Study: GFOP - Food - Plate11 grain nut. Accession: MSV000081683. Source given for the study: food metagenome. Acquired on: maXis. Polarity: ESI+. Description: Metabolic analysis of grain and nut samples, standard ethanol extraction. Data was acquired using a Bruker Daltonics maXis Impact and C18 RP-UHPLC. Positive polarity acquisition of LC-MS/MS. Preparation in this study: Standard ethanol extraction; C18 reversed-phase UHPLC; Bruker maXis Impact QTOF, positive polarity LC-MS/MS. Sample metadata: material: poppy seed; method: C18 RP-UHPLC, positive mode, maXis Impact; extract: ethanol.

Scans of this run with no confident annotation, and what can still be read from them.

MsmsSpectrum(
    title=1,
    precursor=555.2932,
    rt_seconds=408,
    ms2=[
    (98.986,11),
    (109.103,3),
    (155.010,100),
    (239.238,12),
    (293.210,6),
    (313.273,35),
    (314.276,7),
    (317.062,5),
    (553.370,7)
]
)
Tentatively the lipid LPI 16:0 (C25H49O12P, [M+H-H2O]+). A better scan would help confirm this. (p = 0.69).
Peaks: 155.010 = C3H8O5P+ | 239.238 = C16H31O+

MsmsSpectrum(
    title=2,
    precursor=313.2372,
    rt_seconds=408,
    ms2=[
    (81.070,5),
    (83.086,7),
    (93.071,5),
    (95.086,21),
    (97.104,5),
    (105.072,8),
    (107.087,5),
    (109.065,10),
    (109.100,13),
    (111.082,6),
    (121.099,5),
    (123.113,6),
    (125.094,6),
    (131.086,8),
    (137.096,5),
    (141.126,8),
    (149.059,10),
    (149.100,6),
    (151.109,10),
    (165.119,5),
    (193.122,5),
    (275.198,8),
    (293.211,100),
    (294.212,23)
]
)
Likely formula C18H32O4 ([M+H]+, ion C18H33O4+).

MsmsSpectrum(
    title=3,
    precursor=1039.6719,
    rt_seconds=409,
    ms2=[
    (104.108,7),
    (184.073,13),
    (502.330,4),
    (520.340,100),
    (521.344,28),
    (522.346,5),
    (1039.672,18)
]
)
Tentative composition C52H101N2O14P2+. Some main peaks are unassigned, so the spectrum may be mixed.

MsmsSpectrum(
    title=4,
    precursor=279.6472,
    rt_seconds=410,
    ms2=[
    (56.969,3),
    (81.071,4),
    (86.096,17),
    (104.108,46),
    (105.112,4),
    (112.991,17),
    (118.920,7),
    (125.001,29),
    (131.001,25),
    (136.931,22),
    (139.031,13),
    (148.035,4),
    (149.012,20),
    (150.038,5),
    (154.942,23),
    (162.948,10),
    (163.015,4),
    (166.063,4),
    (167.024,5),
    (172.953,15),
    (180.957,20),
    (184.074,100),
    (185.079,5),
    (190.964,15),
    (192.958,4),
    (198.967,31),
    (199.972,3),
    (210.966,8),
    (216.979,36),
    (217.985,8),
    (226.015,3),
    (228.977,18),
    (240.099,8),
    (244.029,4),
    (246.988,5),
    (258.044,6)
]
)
Unknown.

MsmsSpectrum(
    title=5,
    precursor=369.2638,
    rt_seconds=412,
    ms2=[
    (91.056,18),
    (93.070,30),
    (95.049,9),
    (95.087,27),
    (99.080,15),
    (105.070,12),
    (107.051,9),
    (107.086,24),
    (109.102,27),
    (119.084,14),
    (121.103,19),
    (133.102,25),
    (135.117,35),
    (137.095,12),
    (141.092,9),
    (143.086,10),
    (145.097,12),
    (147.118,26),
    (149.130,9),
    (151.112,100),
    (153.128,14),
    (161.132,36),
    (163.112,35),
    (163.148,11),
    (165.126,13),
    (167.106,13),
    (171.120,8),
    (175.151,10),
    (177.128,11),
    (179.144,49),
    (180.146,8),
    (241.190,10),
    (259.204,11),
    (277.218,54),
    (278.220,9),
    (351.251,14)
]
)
Tentatively the lipid MG 18:3;O (C21H36O5, [M+H]+). (p = 0.69).
Peaks: 93.070 = C7H9+ | 95.049 = C6H7O+ | 99.080 = C6H11O+ | 105.070 = C8H9+ | 107.086 = C8H11+ | 109.102 = C8H13+ | 133.102 = C10H13+ | 135.117 = C10H15+ | 141.092 = C8H13O2+ | 143.086 = C11H11+ | 147.118 = C11H15+ | 151.112 = C10H15O+ | 153.128 = C10H17O+ | 161.132 = C12H17+ | 163.112 = C11H15O+ | 163.148 = C12H19+ | 177.128 = C12H17O+ | 179.144 = C12H19O+ | 277.218 = C18H29O2+

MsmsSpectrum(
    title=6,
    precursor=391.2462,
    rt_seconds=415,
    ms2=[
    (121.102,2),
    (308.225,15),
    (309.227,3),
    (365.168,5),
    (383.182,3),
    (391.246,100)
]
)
Ion formula C21H36NaO5+; adduct and structure open. This ion alone may not settle the call.

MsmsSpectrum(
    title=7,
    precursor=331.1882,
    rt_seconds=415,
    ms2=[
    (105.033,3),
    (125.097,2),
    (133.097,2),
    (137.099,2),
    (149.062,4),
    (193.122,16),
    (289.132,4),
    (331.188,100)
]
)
Ion formula C18H28NaO4+; adduct and structure open. A better scan would help confirm this. (p = 0.90).
Candidates for C18H28O4 [M+Na]+, with the chance of each: 5-O-Methylembelin, CCCCCCCCCCCC1=C(O)C(=O)C=C(OC)C1=O, p=0.25 | 4-hydroxy-6-(4-methyl-2-oxododecyl)pyran-2-one, CCCCCCCCC(C)CC(=O)Cc1cc(O)cc(=O)o1, p=0.03 | not listed, p=0.72
Peaks: 105.033 = C7H5O+ | 125.097 = C8H13O+ | 193.122 = C12H17O2+ | 331.188 = C18H28NaO4+ (precursor)

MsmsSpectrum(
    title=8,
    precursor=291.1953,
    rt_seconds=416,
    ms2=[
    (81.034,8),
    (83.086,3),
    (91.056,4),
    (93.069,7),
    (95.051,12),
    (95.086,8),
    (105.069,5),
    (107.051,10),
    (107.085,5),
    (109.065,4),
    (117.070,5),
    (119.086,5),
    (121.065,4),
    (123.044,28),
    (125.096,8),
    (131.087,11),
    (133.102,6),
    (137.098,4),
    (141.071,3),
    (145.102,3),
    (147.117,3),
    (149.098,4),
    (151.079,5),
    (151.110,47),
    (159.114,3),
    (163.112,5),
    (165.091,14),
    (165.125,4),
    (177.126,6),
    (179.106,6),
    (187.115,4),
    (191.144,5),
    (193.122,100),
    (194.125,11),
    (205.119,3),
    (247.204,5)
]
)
Tentative composition C18H27O3+. This ion alone may not settle the call. (p = 0.72).
Peaks: 81.034 = C5H5O+ | 95.086 = C7H11+ | 107.085 = C8H11+ | 117.070 = C9H9+ | 119.086 = C9H11+ | 123.044 = C7H7O2+ | 125.096 = C8H13O+ | 131.087 = C10H11+ | 133.102 = C10H13+ | 163.112 = C11H15O+ | 165.091 = C10H13O2+ | 179.106 = C11H15O2+ | 191.144 = C13H19O+ | 193.122 = C12H17O2+
